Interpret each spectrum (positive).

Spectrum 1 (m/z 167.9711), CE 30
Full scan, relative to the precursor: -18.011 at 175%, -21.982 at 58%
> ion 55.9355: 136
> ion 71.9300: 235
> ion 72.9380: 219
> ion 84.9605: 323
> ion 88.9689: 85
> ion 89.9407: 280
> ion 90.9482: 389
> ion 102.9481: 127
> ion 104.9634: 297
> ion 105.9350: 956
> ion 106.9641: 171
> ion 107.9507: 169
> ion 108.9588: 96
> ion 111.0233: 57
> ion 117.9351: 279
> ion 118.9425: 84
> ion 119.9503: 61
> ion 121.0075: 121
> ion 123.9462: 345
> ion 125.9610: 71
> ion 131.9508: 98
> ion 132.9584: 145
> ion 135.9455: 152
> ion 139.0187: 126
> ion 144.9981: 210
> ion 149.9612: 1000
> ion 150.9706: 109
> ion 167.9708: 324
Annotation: Reads as inorganic or metal-containing ion. Confidence 0.80. Retention time: 21.3 min.

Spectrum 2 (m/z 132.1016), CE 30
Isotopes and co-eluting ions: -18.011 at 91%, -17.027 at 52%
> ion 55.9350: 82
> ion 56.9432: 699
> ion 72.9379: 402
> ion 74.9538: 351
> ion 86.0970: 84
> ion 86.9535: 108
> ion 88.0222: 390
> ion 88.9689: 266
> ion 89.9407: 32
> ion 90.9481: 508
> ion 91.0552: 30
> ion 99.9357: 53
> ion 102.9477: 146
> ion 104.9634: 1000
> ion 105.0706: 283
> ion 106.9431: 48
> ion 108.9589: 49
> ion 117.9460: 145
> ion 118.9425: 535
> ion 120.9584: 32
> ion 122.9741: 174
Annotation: Composition C6H14NO2+; not identified further. Much of the strong signal is not assigned to this ion. Retention time: 21.3 min.

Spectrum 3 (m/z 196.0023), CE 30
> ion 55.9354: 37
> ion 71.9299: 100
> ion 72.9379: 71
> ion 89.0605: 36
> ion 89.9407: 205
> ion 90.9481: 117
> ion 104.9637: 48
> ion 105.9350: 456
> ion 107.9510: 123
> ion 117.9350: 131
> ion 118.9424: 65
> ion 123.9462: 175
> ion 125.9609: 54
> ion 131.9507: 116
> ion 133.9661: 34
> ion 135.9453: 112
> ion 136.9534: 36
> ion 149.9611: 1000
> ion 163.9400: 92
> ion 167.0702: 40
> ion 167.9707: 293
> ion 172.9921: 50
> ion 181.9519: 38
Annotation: Reads as inorganic or metal-containing ion. Confidence 0.80. Retention time: 21.3 min.

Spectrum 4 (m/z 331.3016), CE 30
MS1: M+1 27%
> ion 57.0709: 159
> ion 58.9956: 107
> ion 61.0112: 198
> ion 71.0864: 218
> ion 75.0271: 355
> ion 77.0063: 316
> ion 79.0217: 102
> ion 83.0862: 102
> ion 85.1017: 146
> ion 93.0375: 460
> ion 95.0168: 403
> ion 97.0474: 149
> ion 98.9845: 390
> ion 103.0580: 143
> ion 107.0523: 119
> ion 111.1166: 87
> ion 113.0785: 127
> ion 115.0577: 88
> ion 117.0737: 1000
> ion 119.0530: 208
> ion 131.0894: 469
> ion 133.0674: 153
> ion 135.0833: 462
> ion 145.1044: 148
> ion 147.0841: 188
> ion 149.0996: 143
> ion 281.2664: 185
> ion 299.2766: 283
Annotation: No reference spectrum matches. No confident formula. Neutral losses: CH4O to 299.2766. By mass alone: 85.1017 C6H13+, 83.0862 C6H11+, 71.0864 C5H11+. Retention time: 21.3 min.

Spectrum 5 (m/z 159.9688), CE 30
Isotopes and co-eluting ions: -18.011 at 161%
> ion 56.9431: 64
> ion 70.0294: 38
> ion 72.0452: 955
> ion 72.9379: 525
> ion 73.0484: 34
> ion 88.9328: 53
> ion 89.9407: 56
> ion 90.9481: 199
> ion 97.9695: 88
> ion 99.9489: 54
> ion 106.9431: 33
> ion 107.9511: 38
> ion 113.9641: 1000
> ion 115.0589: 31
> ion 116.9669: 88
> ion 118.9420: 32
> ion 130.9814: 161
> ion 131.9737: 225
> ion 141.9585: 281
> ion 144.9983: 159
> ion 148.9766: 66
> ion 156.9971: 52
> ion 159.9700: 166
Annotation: Reads as inorganic or metal-containing ion. A better scan would help confirm this. Confidence 0.78. Retention time: 21.3 min.

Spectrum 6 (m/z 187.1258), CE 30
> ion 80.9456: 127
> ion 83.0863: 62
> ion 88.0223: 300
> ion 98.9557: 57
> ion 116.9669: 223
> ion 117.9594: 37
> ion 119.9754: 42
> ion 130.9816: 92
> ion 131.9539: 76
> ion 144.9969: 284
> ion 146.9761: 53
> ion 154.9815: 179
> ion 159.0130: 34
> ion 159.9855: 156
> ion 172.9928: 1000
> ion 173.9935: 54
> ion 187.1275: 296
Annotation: C9H19N2S+; most likely C9H18N2S as [M+H]+. No structure assigned. Much of the strong signal is not assigned to this ion. The spectrum may be mixed. Retention time: 21.3 min.

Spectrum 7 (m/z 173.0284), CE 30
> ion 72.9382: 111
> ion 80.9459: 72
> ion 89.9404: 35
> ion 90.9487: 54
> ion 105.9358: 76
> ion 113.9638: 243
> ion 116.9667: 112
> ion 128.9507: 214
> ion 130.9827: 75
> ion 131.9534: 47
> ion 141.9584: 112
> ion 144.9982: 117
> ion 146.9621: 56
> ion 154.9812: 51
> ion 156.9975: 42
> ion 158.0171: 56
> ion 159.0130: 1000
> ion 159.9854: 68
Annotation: Reads as inorganic or metal-containing ion. Confidence 0.80. Retention time: 21.3 min.

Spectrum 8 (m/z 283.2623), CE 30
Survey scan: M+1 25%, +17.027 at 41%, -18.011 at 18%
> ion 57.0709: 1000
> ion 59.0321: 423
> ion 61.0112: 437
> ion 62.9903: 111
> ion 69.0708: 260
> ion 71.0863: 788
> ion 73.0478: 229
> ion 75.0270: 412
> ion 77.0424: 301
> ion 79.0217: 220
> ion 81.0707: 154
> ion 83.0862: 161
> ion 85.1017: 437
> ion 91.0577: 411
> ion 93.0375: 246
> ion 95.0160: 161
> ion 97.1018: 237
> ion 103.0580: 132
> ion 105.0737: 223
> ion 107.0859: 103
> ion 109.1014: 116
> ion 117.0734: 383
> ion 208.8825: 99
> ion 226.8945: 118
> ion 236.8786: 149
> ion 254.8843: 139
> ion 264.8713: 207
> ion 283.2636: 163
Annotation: Composition C18H35O2+; not identified further. Much of the strong signal is not assigned to this ion. Retention time: 21.3 min.

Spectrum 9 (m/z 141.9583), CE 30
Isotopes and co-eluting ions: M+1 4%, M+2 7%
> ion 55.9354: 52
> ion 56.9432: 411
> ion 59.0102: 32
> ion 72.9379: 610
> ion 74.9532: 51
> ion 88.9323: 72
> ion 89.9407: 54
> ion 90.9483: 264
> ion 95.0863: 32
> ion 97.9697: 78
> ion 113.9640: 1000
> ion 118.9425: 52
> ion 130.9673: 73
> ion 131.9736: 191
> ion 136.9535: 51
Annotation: Reads as inorganic or metal-containing ion. Confidence 0.80. Retention time: 21.3 min.

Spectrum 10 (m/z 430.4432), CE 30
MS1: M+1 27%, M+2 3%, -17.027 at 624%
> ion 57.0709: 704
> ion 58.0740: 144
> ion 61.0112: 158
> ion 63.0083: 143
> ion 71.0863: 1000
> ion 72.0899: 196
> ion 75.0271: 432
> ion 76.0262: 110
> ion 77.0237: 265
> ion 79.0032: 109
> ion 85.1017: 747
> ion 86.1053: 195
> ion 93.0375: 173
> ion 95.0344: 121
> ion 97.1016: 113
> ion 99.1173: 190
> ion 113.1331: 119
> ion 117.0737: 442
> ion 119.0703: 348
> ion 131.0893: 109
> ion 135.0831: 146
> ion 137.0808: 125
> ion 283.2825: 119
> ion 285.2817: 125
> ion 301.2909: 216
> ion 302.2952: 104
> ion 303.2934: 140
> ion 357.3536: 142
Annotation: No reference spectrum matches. No confident formula. By mass alone: 119.0703 C5H11O3+, 113.1331 C8H17+, 99.1173 C7H15+, 97.1016 C7H13+, 85.1017 C6H13+, 77.0237 C2H5O3+, 71.0863 C5H11+. Retention time: 21.3 min.

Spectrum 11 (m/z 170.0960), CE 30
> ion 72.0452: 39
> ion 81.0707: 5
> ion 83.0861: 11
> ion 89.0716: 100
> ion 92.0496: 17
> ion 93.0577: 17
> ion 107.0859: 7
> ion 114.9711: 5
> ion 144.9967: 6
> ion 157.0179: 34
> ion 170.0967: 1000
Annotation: Composition C12H12N+; not identified further. Retention time: 21.3 min.

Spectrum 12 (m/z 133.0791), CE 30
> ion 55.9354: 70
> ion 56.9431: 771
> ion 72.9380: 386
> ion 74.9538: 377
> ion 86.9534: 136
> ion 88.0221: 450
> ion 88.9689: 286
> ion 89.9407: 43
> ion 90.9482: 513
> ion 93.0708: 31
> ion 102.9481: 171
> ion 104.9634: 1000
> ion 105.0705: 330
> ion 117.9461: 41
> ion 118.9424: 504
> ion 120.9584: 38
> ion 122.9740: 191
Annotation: Reads as inorganic or metal-containing ion. Confidence 0.80. The spectrum may be mixed. Retention time: 21.3 min.

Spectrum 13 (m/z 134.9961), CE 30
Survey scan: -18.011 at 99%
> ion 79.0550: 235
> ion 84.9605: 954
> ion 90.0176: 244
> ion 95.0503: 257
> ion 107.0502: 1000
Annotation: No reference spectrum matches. No confident formula. Retention time: 21.3 min.

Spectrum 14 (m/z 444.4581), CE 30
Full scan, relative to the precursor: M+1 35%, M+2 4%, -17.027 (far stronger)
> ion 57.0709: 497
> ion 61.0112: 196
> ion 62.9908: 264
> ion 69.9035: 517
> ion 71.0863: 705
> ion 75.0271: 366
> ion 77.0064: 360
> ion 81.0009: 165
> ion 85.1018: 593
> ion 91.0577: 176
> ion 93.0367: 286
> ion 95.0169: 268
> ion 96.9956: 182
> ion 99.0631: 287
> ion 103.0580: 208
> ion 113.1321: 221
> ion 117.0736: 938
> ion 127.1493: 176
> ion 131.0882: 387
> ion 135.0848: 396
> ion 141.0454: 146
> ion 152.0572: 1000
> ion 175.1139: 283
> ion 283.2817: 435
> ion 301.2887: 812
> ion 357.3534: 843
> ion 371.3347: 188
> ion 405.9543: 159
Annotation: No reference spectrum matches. No confident formula. By mass alone: 141.0454 C9H5N2+, 85.1018 C6H13+, 71.0863 C5H11+. Retention time: 21.3 min.

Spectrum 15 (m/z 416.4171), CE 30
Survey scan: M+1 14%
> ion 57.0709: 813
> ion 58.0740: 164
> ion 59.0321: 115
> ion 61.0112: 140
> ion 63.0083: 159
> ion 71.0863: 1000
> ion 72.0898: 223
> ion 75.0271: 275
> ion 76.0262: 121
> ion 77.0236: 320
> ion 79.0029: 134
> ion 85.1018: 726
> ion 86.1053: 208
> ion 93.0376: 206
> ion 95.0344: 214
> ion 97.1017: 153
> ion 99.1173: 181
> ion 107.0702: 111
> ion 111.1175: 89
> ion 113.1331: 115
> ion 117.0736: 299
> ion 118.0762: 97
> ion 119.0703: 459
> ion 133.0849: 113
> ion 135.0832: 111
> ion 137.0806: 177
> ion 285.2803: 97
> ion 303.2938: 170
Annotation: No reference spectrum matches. No confident formula. By mass alone: 119.0703 C5H11O3+, 113.1331 C8H17+, 111.1175 C8H15+, 107.0702 C4H11O3+, 99.1173 C7H15+, 97.1017 C7H13+, 85.1018 C6H13+, 77.0236 C2H5O3+, 71.0863 C5H11+. Retention time: 21.3 min.

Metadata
Organism: Homo sapiens
Acquired on: Agilent 6545 QTOF
Genotype: control (empty vector)
Material: breast cancer cells
Strain: MDA-MB-231
Extract: 80% methanol
Sample: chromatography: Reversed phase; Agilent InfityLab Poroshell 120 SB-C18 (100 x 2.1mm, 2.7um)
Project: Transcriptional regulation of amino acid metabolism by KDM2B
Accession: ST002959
